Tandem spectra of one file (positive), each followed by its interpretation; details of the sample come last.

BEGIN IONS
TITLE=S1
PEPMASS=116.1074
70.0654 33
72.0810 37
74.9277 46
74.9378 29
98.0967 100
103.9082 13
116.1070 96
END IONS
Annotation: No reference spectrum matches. No formula scored well. Mass differences fit H2O to 98.0967, C2H6O to 70.0654. Small ions: 98.0967 C6H12N+, 72.0810 C4H10N+, 70.0654 C4H8N+. Often a marker: 70.0654 (proline immonium); isomers are possible. RT = 352 s CE 40.

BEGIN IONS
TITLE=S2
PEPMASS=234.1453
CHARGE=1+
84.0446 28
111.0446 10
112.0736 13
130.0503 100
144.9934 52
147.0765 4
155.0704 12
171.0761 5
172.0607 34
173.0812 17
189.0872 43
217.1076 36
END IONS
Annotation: Tentatively butyrylglutamine, CCCC(=O)NC(CCC(N)=O)C(=O)O or a related isomer (C9H16N2O4, [M+NH4]+). RT = 352 s CE 40.
Peaks:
189.0872 = C7H13N2O4+ loss of C2H7N
173.0812 = C8H13O4+ loss of CH7N3
171.0761 = C7H11N2O3+ loss of C2H9NO
155.0704 = C8H11O3+ loss of CH9N3O
147.0765 = C5H11N2O3+ loss of C4H9NO
130.0503 = C5H8NO3+ loss of C4H12N2O
111.0446 = C6H7O2+ loss of C3H13N3O2
84.0446 = C4H6NO+ loss of C5H14N2O3
Ranked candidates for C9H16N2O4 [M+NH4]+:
butyrylglutamine, CCCC(=O)NC(CCC(N)=O)C(=O)O: 0.39
none of these: 0.61

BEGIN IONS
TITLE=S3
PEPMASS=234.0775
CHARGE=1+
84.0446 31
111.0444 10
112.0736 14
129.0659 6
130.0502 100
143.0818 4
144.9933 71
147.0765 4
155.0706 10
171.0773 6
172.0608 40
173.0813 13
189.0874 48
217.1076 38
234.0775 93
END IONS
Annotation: Likely formula C7H17NO4S ([M+Na]+, ion C7H17NNaO4S+). The spectrum may be mixed. RT = 352 s CE 40.
Peaks:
234.0775 = precursor
144.9933 = C3H6NaO3S+ loss of C4H11NO
130.0502 = C5H8NO3+ loss of C2H9NaOS
112.0736 = C4H11NNaO+ loss of C3H6O3S
111.0444 = C6H7O2+ loss of CH10NNaO2S
84.0446 = C4H6NO+ loss of C3H11NaO3S
Ranked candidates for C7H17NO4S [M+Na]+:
C[N+](C)(CCO)CCCS(=O)(=O)[O-]: 0.40
3-[3-hydroxypropyl(methyl)amino]propane-1-sulfonic acid, CN(CCCO)CCCS(=O)(=O)O: 0.03
none of these: 0.57

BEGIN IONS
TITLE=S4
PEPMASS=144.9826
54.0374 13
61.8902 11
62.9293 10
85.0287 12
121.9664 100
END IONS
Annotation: Likely inorganic or metal-containing ion. The spectrum may be mixed. RT = 354 s CE 40.

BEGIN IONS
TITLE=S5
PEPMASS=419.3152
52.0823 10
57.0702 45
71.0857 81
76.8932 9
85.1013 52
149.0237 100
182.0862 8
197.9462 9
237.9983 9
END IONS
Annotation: Likely formula C26H42O4 ([M+H]+, ion C26H43O4+). RT = 354 s CE 40.
Peaks:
149.0237 = C8H5O3+
85.1013 = C6H13+
71.0857 = C5H11+
57.0702 = C4H9+
Ranked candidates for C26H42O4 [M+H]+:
Diisononyl phthalate, CC(C)CCCCCCOC(=O)c1ccccc1C(=O)OCCCCCCC(C)C: 0.30
Bis(3,5,5-trimethylhexyl) phthalate, CC(CCOC(=O)c1ccccc1C(=O)OCCC(C)CC(C)(C)C)CC(C)(C)C: 0.05
bis(2,4-dimethylheptyl) benzene-1,2-dicarboxylate, CCCC(C)CC(C)COC(=O)c1ccccc1C(=O)OCC(C)CC(C)CCC: 0.03
none of these: 0.62

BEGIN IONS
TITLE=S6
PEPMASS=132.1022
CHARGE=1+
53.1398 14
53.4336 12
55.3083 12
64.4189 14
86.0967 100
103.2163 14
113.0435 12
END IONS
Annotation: Likely formula C6H13NO2 ([M+H]+, ion C6H14NO2+). Class: Carboxylic acids and derivatives. This scan alone may not settle the call. RT = 355 s CE 40.
Peaks:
86.0967 = C5H12N+ loss of CH2O2
Ranked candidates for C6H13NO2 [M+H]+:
Isoleucine, CCC(C)C(N)C(=O)O: 0.27
Leucine, CC(C)CC(N)C(=O)O: 0.04
none of these: 0.69

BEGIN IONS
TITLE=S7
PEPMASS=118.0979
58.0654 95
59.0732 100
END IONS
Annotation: Best ion formula, uncertain: C4H12N3O+. The spectrum may be mixed. RT = 355 s CE 40.
Peaks:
58.0654 = C3H8N+ loss of CH4N2O
Ranked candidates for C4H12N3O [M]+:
(carbamoylamino)-trimethylazanium, C[N+](C)(C)NC(N)=O: 0.30
none of these: 0.70

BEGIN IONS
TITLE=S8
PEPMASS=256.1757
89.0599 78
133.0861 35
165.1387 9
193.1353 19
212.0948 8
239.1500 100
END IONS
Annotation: Likely pentaethylene glycol, OCCOCCOCCOCCOCCO or a close isomer (C10H22O6, [M+NH4]+). RT = 356 s CE 40.
Peaks:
239.1500 = C10H23O6+ loss of NH3
133.0861 = C6H13O3+ loss of C4H13NO3
89.0599 = C4H9O2+ loss of C6H17NO4
Ranked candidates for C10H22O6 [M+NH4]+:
pentaethylene glycol, OCCOCCOCCOCCOCCO: 0.44
none of these: 0.56

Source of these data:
Mass spectrometer: Thermo Q Exactive HF-X Orbitrap
Sample metadata: run type: pooled QC; method: positive ion data-dependent MS/MS; material: Blood (serum); chromatography: HILIC; SeQuant ZIC- pHILIC (150 x 2.1mm,5um)
Data set: Aromatic Microbial Metabolite Hippuric Acid Potentiates Pro-Inflammatory Responses in Macrophages through TLR-MyD88 Signaling and Lipid Remodeling - Non-targeted metabolomics of C57BL/6 mice infected with Escherichia coli
Accession: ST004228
